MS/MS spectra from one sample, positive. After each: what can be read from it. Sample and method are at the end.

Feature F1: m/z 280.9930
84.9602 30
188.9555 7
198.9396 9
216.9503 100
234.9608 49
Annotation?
Reads as inorganic or metal-containing ion. Confidence 0.80. RT 0.5 min.

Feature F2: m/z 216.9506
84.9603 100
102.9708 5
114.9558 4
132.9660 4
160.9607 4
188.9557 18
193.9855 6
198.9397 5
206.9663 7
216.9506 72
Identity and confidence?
Reads as inorganic or metal-containing ion. Confidence 0.80. RT 0.5 min.

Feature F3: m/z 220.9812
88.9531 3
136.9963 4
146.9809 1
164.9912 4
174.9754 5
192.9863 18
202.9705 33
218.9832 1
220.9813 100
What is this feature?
Reads as inorganic or metal-containing ion. Confidence 0.80. RT 0.5 min.

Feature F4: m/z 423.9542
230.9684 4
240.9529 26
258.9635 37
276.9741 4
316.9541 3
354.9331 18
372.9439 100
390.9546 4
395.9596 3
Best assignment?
Reads as inorganic or metal-containing ion. Confidence 0.80. RT 0.5 min.

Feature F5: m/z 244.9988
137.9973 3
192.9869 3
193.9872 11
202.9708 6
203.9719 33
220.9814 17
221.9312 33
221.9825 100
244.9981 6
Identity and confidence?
Reads as inorganic or metal-containing ion. Confidence 0.80. RT 0.5 min.

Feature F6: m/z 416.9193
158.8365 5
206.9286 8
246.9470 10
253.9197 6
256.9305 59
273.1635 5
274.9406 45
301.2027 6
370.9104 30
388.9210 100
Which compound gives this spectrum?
Reads as inorganic or metal-containing ion. Confidence 0.80. RT 0.5 min.

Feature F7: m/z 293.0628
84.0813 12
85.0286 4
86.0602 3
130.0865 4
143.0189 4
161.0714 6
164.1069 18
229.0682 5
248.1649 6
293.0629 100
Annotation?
Small ions: 130.0865 C6H12NO2+, 86.0602 C4H8NO+, 85.0286 C4H5O2+, 84.0813 C5H10N+. RT 0.6 min.

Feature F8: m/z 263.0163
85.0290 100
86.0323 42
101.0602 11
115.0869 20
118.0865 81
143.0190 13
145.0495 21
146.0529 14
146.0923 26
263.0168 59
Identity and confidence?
Tentative composition C7H12KO8+. This ion alone may not settle the call. RT 0.6 min.

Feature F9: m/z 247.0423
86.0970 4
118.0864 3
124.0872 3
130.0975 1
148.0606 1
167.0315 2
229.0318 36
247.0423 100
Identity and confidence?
Mass differences fit H2O to 229.0318. Candidate ion formulas, none certain: C5H15N2O5S2+ (score 0.18, explains 73%). RT 0.6 min.

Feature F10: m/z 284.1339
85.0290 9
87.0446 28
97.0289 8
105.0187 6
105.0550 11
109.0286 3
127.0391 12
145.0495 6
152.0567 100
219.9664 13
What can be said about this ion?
The ion is C10H22NO8+. This scan alone may not settle the call. RT 0.7 min.

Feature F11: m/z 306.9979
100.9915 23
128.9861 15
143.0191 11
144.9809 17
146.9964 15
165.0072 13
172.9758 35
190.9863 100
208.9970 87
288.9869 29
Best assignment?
Reads as calcium adduct ion (CaC8H11O10+). Confidence 0.92. RT 0.7 min.

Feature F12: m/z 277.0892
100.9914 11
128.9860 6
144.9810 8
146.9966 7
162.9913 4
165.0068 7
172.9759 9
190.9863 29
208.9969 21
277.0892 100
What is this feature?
Reads as calcium adduct ion (CaC9H21N2O3S+). Confidence 0.60. RT 0.7 min.

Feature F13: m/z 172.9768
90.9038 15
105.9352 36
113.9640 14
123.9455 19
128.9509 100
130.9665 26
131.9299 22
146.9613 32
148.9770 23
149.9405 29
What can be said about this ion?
Reads as inorganic or metal-containing ion. Confidence 0.80. RT 0.8 min.

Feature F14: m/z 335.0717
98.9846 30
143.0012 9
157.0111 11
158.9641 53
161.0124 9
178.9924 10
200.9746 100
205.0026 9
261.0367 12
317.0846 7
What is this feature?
Reads as metal adduct ion. Confidence 0.54. RT 0.8 min.

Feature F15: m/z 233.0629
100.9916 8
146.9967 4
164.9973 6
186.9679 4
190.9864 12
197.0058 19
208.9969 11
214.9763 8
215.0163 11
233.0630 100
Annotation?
Reads as metal adduct ion. Confidence 0.55. RT 0.8 min.

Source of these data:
Sample origin: Stachytarpheta cayennensis
MS platform: Q Exactive
Extract: methanol-water (4:1)
Latitude and longitude as deposited: 21.62 N, 158.02 W
Method: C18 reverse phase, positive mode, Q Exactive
Material: plant
Dataset: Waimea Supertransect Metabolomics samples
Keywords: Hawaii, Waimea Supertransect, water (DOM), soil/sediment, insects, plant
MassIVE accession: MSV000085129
